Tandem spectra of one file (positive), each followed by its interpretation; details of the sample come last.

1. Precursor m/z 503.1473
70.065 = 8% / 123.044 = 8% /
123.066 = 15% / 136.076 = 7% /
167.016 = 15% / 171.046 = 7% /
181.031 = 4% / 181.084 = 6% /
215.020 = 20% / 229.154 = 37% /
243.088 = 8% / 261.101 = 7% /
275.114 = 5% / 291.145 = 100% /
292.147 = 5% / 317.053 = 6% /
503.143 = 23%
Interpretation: By mass alone: 136.076 C8H10NO+, 70.065 C4H8N+. Elutes at 4.8 min.

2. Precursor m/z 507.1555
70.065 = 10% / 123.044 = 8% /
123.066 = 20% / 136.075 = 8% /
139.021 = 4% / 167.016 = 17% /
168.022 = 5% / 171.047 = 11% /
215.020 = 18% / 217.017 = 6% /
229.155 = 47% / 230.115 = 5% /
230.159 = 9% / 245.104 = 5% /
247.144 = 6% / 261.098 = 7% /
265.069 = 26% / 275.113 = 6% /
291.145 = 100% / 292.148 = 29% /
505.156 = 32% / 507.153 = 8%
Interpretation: By mass alone: 123.044 C7H7O2+, 70.065 C4H8N+. Elutes at 4.8 min.

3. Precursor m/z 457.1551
181.086 = 16% C10H13O3+ / 208.054 = 3% C9H10N3OS+ /
232.097 = 3% C13H14NO3+ / 256.041 = 2% /
261.080 = 7% C12H13N4OS+ (loss of C10H12O4) / 271.064 = 52% C13H11N4OS+ (loss of C9H14O4) /
272.067 = 8% / 335.150 = 9% C19H19N4O2+ (loss of C3H6O3S) /
336.153 = 2% / 363.146 = 2% /
367.123 = 2% / 381.154 = 2% C20H21N4O4+ (loss of C2H4OS) /
395.117 = 2% C20H19N4O3S+ (loss of C2H6O2) / 399.112 = 9% C19H19N4O4S+ (loss of C3H6O) /
400.115 = 2% / 413.127 = 7% C20H21N4O4S+ (loss of C2H4O) /
414.135 = 4% / 429.159 = 11% C21H25N4O4S+ (loss of CO) /
430.163 = 3% / 439.144 = 2% /
441.123 = 2% / 457.153 = 100% C22H25N4O5S+ (precursor)
Interpretation: Ion C22H25N4O5S+, likely [M+H]+ of C22H24N4O5S; structure open. Estimated probability 0.85. Elutes at 5.2 min.

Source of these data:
Sample origin: Burkholderia
Acquired on: impact
Medium: LB
Time: 24 h
Extract: ethyl acetate
Strain: Burkholderia cenocepacia C5424
Dataset: Burkholderia trimethoprim LB
Tags: Burkholderia, Trimethoprim
Repository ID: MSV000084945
